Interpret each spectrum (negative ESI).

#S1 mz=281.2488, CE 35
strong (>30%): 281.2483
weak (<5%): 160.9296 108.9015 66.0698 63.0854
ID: Best ion formula, uncertain: C18H33O2-. May be an in-source fragment. tR 1.6 min.

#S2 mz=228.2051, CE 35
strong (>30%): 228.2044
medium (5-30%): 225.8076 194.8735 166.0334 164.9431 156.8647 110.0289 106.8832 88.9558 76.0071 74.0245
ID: Composition C14H27O2-; not identified further. The selected precursor is its M+1 isotope peak. tR 1.5 min.

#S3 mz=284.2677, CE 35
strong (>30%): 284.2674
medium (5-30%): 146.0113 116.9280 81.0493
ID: Best ion formula, uncertain: C18H35O2-. The selected precursor is its M+1 isotope peak. tR 1.5 min.

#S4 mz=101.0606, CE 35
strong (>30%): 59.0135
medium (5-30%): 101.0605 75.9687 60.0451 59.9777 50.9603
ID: Composition C5H9O2-; not identified further. This scan alone may not settle the call. tR 1.5 min.
Ranked candidates for C5H10O2 [M-H]-: Propyl acetate, CCCOC(C)=O 14%; Isopropyl acetate, CC(=O)OC(C)C 9%; Methyl isobutyrate, COC(=O)C(C)C 4%; isovalerate, CC(C)CC(=O)O 4%; pent-4-ene-2,2-diol, C=CCC(C)(O)O 3%; not listed 66%
Peak assignments: 59.0135 C2H3O2- (loss of C3H6); 101.0605 precursor

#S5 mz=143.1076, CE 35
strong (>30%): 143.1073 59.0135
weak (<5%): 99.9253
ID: C8H15O2-; most likely C8H16O2 as [M-H]-. No structure assigned. tR 1.5 min.
Ranked candidates for C8H16O2 [M-H]-: Hexyl acetate, CCCCCCOC(C)=O 25%; not listed 75%
Peak assignments: 59.0135 C2H3O2- (loss of C6H12); 143.1073 precursor

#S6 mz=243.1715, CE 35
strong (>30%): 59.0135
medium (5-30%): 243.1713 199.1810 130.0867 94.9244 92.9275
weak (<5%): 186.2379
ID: C12H23N2O3-; most likely C12H24N2O3 as [M-H]-. No structure assigned. tR 1.5 min.
Peak assignments: 59.0135 C2H3O2-; 130.0867 C6H12NO2-; 199.1810 C11H23N2O- (loss of CO2); 243.1713 precursor

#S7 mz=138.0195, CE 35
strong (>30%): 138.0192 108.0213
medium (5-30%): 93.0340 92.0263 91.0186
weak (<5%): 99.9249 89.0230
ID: C6H4NO3-; most likely C6H5NO3 as [M-H]-. No structure assigned. tR 1.6 min.

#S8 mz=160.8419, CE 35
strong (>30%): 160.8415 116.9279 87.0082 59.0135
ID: Reads as inorganic or metal-containing ion. This scan alone may not settle the call. tR 1.5 min.

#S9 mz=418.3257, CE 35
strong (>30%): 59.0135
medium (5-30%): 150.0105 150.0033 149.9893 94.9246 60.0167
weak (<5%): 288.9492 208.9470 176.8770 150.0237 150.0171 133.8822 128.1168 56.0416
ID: Composition C23H45O6-; not identified further. The selected precursor is its M+1 isotope peak. tR 1.5 min.

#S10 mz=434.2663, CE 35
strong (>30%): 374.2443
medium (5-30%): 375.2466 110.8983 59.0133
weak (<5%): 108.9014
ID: C23H36N3O5-; most likely C21H33N3O3 as [M+CH3COO]-. No structure assigned. Likely class: Benzene and substituted derivatives. tR 1.5 min.
Ranked candidates for C21H33N3O3 [M+CH3COO]-: CC(C)(C)C(=O)Nc1cc(NC(=O)C(C)(C)C)cc(NC(=O)C(C)(C)C)c1 31%; N-[3,5-bis(3-methylbutanoylamino)phenyl]-3-methylbutanamide, CC(C)CC(=O)Nc1cc(NC(=O)CC(C)C)cc(NC(=O)CC(C)C)c1 4%; not listed 65%
Peak assignments: 59.0133 C2H3O2-; 374.2443 C21H32N3O3- (loss of C2H4O2)

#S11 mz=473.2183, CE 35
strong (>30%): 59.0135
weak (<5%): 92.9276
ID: Best ion formula, uncertain: C26H33O8-. This scan alone may not settle the call. tR 1.5 min.
Peak assignments: 59.0135 C2H3O2-

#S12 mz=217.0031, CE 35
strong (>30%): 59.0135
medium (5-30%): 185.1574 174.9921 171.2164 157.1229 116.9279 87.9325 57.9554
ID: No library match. Ranked ion formulas (unconfirmed): C4H11O6P2- (47% of fragment height). Precursor loses C2H2O to 174.9921. tR 1.5 min.

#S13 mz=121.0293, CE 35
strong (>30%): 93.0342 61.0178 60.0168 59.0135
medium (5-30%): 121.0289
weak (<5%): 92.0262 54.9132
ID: C7H5O2-; most likely C7H6O2 as [M-H]-. No structure assigned. tR 1.5 min.

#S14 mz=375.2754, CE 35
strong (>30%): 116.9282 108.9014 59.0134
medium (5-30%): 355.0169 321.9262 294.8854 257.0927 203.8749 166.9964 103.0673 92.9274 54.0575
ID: Composition C20H39O6-; not identified further. This scan alone may not settle the call. Much of the strong signal is not assigned to this ion. tR 1.5 min.

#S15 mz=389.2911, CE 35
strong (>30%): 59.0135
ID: Best ion formula, uncertain: C21H41O6-. tR 1.6 min.
Peak assignments: 59.0135 C2H3O2-

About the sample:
Source: Vibrio cholerae
Acquired on: Thermo Fusion Orbitrap
Method: hilic neg
Strain: N16961 background
Material: bacterial cells
Title: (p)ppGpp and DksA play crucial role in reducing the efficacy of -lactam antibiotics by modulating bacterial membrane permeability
